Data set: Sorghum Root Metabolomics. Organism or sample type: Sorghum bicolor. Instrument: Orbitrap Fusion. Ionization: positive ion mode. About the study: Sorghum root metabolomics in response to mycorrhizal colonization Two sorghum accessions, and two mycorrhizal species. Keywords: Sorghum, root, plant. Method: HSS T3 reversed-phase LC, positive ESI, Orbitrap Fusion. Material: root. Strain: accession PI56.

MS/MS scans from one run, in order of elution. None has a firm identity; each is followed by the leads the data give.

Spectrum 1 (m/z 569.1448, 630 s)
121.0283 (15, C7H5O2+), 148.9131 (6), 163.0685 (5), 269.0496 (5, C8H13O10+), 269.0809 (100, C16H13O4+), 283.0602 (8, C16H11O5+), 295.0968 (37), 405.0965 (7, C23H17O7+), 433.0927 (45), 551.1343 (25)
Assignment: Ion formula probably C32H25O10+.

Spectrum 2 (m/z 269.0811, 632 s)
226.0621 (20, C14H10O3+•), 254.0572 (25, C15H10O4+•), 269.0807 (100, C16H13O4+ (precursor))
Assignment: C16H13O4+; most likely C16H12O4 as [M+H]+. No structure assigned. Likely class: Flavonoids.
Ranked candidates for C16H12O4 [M+H]+: Tectochrysin, COc1cc(O)c2c(=O)cc(-c3ccccc3)oc2c1 0.11 | Trigraecum, COc1cc2c(=O)cc(-c3ccccc3)oc2cc1O 0.04 | 2-(5-hydroxy-2-methoxyphenyl)chromen-4-one, COc1ccc(O)cc1-c1cc(=O)c2ccccc2o1 0.03 | not listed 0.82

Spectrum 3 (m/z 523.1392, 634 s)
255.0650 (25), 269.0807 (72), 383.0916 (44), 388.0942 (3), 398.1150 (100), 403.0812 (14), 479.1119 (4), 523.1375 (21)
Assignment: Ranked ion formulas (unconfirmed): C26H28NaO8S+, score 0.15. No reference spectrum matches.

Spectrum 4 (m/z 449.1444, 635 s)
124.0902 (3), 153.0178 (26, C7H5O4+), 161.0592 (24, C10H9O2+), 171.0277 (7, C7H7O5+), 243.7365 (3), 287.0911 (100, C16H15O5+)
Assignment: Likely Isosakuranin, COc1ccc(C2CC(=O)c3c(O)cc(OC4OC(CO)C(O)C(O)C4O)cc3O2)cc1 or a close isomer (C22H24O10, [M+H]+). Likely class: Flavonoids.
Ranked candidates for C22H24O10 [M+H]+: Isosakuranin, COc1ccc(C2CC(=O)c3c(O)cc(OC4OC(CO)C(O)C(O)C4O)cc3O2)cc1 0.10 | not listed 0.90

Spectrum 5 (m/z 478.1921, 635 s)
93.0697 (12, C7H9+), 121.0646 (15, C8H9O+), 147.1167 (16, C11H15+), 171.1168 (20, C13H15+), 175.1116 (19, C12H15O+), 189.1273 (37, C13H17O+), 199.1116 (33, C14H15O+), 207.1381 (28, C13H19O2+), 217.1222 (100, C14H17O2+), 235.1328 (90, C14H19O3+)
Assignment: Ion formula probably C20H32NO12+.

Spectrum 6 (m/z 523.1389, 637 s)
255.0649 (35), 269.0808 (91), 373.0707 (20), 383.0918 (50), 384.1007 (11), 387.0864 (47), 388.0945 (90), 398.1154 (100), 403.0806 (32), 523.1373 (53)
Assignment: Ion formula probably C31H23O8+. This ion alone may not settle the call.

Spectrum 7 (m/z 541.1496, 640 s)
121.0279 (9, C7H5O2+), 255.0652 (43, C15H11O4+), 269.0807 (59, C16H13O4+), 281.0809 (100, C17H13O4+), 285.0757 (12, C16H13O5+), 383.0921 (17), 384.0997 (30), 401.1015 (5, C24H17O6+), 403.1180 (4), 523.1331 (5)
Assignment: Ion formula probably C31H25O9+. This scan alone may not settle the call.

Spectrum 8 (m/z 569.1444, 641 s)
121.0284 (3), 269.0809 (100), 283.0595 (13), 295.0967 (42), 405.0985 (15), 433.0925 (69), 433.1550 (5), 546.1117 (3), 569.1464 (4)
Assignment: Ion formula probably C32H25O10+.

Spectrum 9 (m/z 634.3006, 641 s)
162.0216 (50, C5H8NO3S+), 179.0480 (46), 231.0432 (35), 233.0589 (40), 285.1267 (100), 291.1956 (68), 348.1992 (58, C20H30NO2S+), 349.1838 (36, C16H29O8+), 366.2101 (54, C16H32NO8+), 487.2483 (44, C26H37N3O4S+•)
Assignment: Ion formula probably C28H48N3O11S+.

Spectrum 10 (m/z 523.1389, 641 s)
255.0653 (33, C15H11O4+), 269.0809 (100, C16H13O4+), 383.0914 (47, C24H15O5+), 384.0997 (39), 388.0937 (22, C23H16O6+•), 398.1148 (77, C25H18O5+•), 523.1372 (27, C31H23O8+ (precursor))
Assignment: Ion formula probably C31H23O8+. This ion alone may not settle the call.

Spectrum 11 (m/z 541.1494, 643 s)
121.0278 (6, C7H5O2+), 255.0649 (37, C15H11O4+), 269.0807 (53, C16H13O4+), 281.0807 (100, C17H13O4+), 285.0757 (15, C16H13O5+), 383.0915 (16), 384.0994 (27), 401.1020 (6), 405.0975 (13), 541.1503 (9, C31H25O9+ (precursor))
Assignment: Ion formula probably C31H25O9+. This scan alone may not settle the call.

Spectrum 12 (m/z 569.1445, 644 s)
269.0808 (100, C16H13O4+), 283.0601 (13, C16H11O5+), 295.0967 (37), 309.0750 (3), 405.0975 (11), 415.1194 (5), 433.0924 (49), 449.1208 (4)
Assignment: Ion formula probably C32H25O10+.

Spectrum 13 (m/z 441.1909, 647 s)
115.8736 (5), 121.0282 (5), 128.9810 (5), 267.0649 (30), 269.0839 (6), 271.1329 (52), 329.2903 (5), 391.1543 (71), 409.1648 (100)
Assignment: C25H29O7+; most likely C25H28O7 as [M+H]+. No structure assigned.

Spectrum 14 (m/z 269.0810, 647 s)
123.0800 (1), 226.0622 (19, C14H10O3+•), 254.0573 (24, C15H10O4+•), 269.0808 (100, C16H13O4+ (precursor))
Assignment: C16H13O4+; most likely C16H12O4 as [M+H]+. No structure assigned.
Ranked candidates: Tectochrysin, COc1cc(O)c2c(=O)cc(-c3ccccc3)oc2c1 as [M+H]+ 0.27 | isosakuranetin, COc1ccc(C2CC(=O)c3c(O)cc(O)cc3O2)cc1 as [M+H-H2O]+ 0.04 | not listed 0.69

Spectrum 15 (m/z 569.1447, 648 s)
121.0278 (7, C7H5O2+), 268.0729 (4), 269.0807 (100, C16H13O4+), 283.0602 (11, C16H11O5+), 295.0964 (36, C18H15O4+), 403.0839 (4), 405.0974 (11), 415.1169 (4), 433.0921 (45), 449.1256 (4)
Assignment: Ion formula probably C32H25O10+.

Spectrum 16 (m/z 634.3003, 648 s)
162.0214 (65, C5H8NO3S+), 165.0907 (21, C10H13O2+), 179.0480 (78), 233.0586 (53), 245.1900 (32, C17H25O+), 268.1363 (67, C14H22NO2S+), 291.1956 (100, C18H27O3+), 325.1580 (25), 366.2095 (41, C20H32NO3S+), 371.1641 (35, C13H27N2O10+)
Assignment: C28H48N3O11S+; most likely C28H47N3O11S as [M+H]+. No structure assigned. Likely class: Carboxylic acids and derivatives.

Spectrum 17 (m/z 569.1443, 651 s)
269.0806 (100, C16H13O4+), 283.0598 (13, C16H11O5+), 295.0965 (39, C18H15O4+), 405.0971 (11), 415.1186 (6), 433.0921 (49)
Assignment: Ion formula probably C32H25O10+.

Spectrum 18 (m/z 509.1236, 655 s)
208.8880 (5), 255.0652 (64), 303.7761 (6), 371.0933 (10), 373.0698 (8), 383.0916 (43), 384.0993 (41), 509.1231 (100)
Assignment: Ion formula probably C30H21O8+. This ion alone may not settle the call.

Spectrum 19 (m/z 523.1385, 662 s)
113.8391 (3), 255.0647 (18, C15H11O4+), 269.0804 (65, C16H13O4+), 371.0906 (6, C23H15O5+), 383.0906 (22, C24H15O5+), 384.0987 (30, C24H16O5+•), 398.1170 (4), 403.0799 (16, C23H15O7+), 479.1122 (12, C29H19O7+ (C2H4O lost)), 523.1379 (100, C31H23O8+ (precursor))
Assignment: Ion formula probably C31H23O8+.

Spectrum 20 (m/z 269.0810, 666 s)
171.0273 (1), 226.0622 (23, C14H10O3+•), 254.0572 (23, C15H10O4+•), 269.0808 (100, C16H13O4+ (precursor))
Assignment: C16H13O4+; most likely C16H12O4 as [M+H]+. No structure assigned.
Ranked candidates for C16H12O4 [M+H]+: Tectochrysin, COc1cc(O)c2c(=O)cc(-c3ccccc3)oc2c1 0.27 | not listed 0.73

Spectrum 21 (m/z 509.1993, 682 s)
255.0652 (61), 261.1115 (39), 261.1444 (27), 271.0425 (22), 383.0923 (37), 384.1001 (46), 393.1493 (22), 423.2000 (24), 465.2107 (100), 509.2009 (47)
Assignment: Ion formula C23H34NaO11+; adduct and structure open. This scan alone may not settle the call.

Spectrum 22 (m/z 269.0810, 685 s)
188.9997 (1), 226.0621 (18, C14H10O3+•), 254.0570 (26, C15H10O4+•), 269.0806 (100, C16H13O4+ (precursor))
Assignment: C16H13O4+; most likely C16H12O4 as [M+H]+. No structure assigned.
Ranked candidates for C16H12O4 [M+H]+: Tectochrysin, COc1cc(O)c2c(=O)cc(-c3ccccc3)oc2c1 0.27 | not listed 0.73

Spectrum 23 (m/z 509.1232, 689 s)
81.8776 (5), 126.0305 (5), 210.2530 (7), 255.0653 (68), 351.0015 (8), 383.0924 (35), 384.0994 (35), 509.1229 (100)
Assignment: Ion formula probably C30H21O8+. This ion alone may not settle the call.

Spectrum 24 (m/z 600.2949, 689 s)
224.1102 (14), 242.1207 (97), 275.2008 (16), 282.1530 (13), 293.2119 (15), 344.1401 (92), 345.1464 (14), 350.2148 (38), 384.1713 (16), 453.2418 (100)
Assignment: No formula scored well. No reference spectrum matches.

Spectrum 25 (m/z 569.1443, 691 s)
121.0278 (76, C7H5O2+), 269.0807 (22, C16H13O4+), 283.0598 (99, C16H11O5+), 313.0708 (100), 314.0777 (27, C17H14O6+•), 329.1023 (15), 405.0969 (22, C23H17O7+), 433.0914 (23, C24H17O8+), 449.1232 (28), 569.1439 (64, C32H25O10+ (precursor))
Assignment: Ion formula probably C32H25O10+.

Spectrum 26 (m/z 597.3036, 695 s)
81.0693 (9, C6H9+), 95.0849 (11, C7H11+), 109.1004 (9, C8H13+), 121.1006 (4), 123.1164 (4, C9H15+), 155.0103 (4, C3H8O5P+), 245.2260 (7, C18H29+), 261.0369 (5, C6H14O9P+), 263.2361 (5, C18H31O+), 337.2737 (100, C21H37O3+)
Assignment: A weak lead: LPI 18:2, C27H49O12P, [M+H]+.

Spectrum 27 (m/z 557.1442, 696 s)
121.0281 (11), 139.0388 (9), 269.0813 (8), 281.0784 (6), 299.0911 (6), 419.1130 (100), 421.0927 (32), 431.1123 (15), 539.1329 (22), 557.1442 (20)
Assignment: Ion formula probably C31H25O10+.

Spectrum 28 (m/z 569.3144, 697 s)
121.0278 (9, C7H5O2+), 135.1160 (9, C10H15+), 189.1633 (27, C14H21+), 199.1473 (15, C15H19+), 203.1426 (45, C14H19O+), 207.1738 (30, C14H23O+), 397.1669 (9, C20H29O6S+), 425.3413 (100, C29H45O2+), 443.3526 (9), 471.3469 (28)
Assignment: C30H49O8S+; most likely C30H48O8S as [M+H]+. No structure assigned.

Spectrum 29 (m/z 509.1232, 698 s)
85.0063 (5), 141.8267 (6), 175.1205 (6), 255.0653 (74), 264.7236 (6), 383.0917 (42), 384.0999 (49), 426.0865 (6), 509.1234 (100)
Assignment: Ion formula probably C30H21O8+. This ion alone may not settle the call.

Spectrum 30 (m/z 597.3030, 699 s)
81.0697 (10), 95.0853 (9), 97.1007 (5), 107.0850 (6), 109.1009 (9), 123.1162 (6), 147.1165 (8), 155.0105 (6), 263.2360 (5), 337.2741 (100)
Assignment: Ion formula C27H50O12P+; adduct and structure open.

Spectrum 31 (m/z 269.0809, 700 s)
142.8687 (1), 226.0622 (21, C14H10O3+•), 254.0573 (25, C15H10O4+•), 269.0808 (100, C16H13O4+ (precursor))
Assignment: C16H13O4+; most likely C16H12O4 as [M+H]+. No structure assigned.
Ranked candidates for C16H12O4 [M+H]+: Tectochrysin, COc1cc(O)c2c(=O)cc(-c3ccccc3)oc2c1 0.27 | not listed 0.73

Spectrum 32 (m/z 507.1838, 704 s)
121.0280 (5, C7H5O2+), 127.1250 (4), 175.1477 (24, C13H19+), 245.0620 (10, C8H14NaO7+), 259.0616 (5), 289.0527 (100, C9H14NaO9+), 355.9391 (5), 387.0876 (8, C14H20NaO11+), 488.7679 (4)
Assignment: Ion formula probably C23H32NaO11+.

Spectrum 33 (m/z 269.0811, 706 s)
90.0713 (1), 90.9604 (1), 226.0622 (18, C14H10O3+•), 254.0569 (21, C15H10O4+•), 269.0807 (100, C16H13O4+ (precursor))
Assignment: C16H13O4+; most likely C16H12O4 as [M+H]+. No structure assigned.
Ranked candidates for C16H12O4 [M+H]+: Trigraecum, COc1cc2c(=O)cc(-c3ccccc3)oc2cc1O 0.29 | Tectochrysin, COc1cc(O)c2c(=O)cc(-c3ccccc3)oc2c1 0.05 | 2-(4-hydroxyphenyl)-8-methoxychromen-4-one, COc1cccc2c(=O)cc(-c3ccc(O)cc3)oc12 0.04 | not listed 0.62

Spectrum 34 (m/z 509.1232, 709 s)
255.0652 (100, C15H11O4+), 383.0914 (66, C24H15O5+), 384.0990 (70, C24H16O5+•), 389.0625 (4), 509.1227 (75, C30H21O8+ (precursor))
Assignment: Ion formula probably C30H21O8+. This ion alone may not settle the call.
